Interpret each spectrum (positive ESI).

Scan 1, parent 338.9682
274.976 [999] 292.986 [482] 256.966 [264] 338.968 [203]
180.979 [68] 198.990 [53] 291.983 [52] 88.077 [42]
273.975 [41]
Likely inorganic or metal-containing ion. Elutes at 9.1 min.

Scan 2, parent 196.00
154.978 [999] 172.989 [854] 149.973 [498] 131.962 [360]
Likely inorganic or metal-containing ion. Elutes at 9.1 min.

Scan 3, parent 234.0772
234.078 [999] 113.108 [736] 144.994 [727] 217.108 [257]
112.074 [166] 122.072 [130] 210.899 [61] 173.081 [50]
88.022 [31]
Fragments with one fitting formula: 122.072 C6H8N3+. Elutes at 9.1 min.

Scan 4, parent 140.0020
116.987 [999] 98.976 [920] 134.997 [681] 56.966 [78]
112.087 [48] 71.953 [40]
Likely inorganic or metal-containing ion. Elutes at 9.2 min.

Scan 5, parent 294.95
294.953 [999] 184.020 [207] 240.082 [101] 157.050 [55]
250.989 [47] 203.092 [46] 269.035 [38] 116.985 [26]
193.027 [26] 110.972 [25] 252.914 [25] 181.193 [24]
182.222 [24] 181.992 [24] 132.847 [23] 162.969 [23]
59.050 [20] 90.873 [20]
Fragments with one fitting formula: 59.050 C3H7O+. Elutes at 9.3 min.

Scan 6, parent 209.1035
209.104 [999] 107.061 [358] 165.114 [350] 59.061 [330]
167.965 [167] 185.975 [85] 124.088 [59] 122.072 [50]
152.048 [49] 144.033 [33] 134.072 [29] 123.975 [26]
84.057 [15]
Fragments with one fitting formula: 165.114 C8H13N4+, 134.072 C7H8N3+, 124.088 C6H10N3+, 107.061 C6H7N2+. Elutes at 9.4 min.

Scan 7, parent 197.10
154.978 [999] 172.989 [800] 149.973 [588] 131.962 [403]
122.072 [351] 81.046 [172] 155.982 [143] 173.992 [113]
Fragments with one fitting formula: 122.072 C6H8N3+. Elutes at 9.4 min.

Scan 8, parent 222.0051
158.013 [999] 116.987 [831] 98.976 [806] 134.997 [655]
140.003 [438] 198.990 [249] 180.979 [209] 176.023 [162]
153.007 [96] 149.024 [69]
Likely calcium adduct ion: CaC6H9NO4Na+. Elutes at 9.6 min.

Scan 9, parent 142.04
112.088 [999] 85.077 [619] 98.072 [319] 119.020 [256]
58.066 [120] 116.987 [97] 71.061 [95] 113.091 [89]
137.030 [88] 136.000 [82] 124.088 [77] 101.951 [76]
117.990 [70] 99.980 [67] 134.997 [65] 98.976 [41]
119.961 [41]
Unknown. Elutes at 9.8 min.

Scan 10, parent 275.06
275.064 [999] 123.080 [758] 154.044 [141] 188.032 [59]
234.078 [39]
No annotation. Elutes at 9.9 min.

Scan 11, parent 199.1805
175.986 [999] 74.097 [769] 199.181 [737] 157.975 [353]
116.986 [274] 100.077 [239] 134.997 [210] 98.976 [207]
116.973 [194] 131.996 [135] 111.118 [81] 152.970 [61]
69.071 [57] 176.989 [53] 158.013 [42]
Fragments with one fitting formula: 111.118 C8H15+, 100.077 C5H10NO+. Elutes at 10.0 min.

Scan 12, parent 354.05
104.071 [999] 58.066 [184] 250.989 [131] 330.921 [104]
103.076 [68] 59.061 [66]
Fragments with one fitting formula: 104.071 C4H10NO2+, 103.076 C5H11O2+. Elutes at 10.4 min.

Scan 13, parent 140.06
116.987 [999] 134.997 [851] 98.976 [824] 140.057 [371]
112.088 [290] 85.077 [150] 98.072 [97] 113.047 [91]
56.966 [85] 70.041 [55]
No annotation. Elutes at 10.4 min.

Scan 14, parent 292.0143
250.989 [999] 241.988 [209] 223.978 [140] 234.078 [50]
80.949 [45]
Likely inorganic or metal-containing ion. Elutes at 10.5 min.

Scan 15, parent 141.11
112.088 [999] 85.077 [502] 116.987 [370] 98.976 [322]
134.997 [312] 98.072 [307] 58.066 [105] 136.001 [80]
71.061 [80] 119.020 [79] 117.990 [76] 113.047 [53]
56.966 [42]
No annotation. Elutes at 10.6 min.

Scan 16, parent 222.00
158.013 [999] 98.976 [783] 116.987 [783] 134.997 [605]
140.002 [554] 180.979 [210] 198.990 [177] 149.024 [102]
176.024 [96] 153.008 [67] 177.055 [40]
Likely metal adduct ion. Elutes at 10.6 min.

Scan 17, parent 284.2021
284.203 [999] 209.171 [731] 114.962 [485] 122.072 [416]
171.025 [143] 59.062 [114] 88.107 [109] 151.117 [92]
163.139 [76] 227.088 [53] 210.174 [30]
No annotation. Elutes at 10.7 min.

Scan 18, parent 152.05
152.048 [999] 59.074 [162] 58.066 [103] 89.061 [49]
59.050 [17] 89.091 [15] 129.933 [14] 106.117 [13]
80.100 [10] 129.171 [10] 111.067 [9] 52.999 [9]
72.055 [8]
Fragments with one fitting formula: 89.061 C4H9O2+. Elutes at 10.9 min.

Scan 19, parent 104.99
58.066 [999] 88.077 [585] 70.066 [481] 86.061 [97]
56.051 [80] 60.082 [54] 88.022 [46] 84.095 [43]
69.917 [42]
Unknown. Elutes at 11.0 min.

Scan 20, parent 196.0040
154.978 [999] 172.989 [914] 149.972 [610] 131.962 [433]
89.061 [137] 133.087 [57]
Likely inorganic or metal-containing ion. Elutes at 11.4 min.

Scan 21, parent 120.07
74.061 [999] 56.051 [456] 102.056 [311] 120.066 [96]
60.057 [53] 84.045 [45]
No confident match or formula. Elutes at 11.6 min.

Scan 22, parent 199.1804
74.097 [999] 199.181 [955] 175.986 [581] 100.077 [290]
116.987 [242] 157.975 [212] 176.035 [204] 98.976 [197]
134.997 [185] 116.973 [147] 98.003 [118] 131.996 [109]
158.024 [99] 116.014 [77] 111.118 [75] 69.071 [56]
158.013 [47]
Fragments with one fitting formula: 111.118 C8H15+, 100.077 C5H10NO+. Elutes at 11.7 min.

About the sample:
Instrument: Q Exactive
Preparation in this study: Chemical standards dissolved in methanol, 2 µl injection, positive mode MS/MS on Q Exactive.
Sample: method: positive mode MS/MS, Q Exactive, 2 µl injection; extract: methanol; material: chemical standards of root exudate compounds; run type: standard
Dataset: Library of exudate compounds
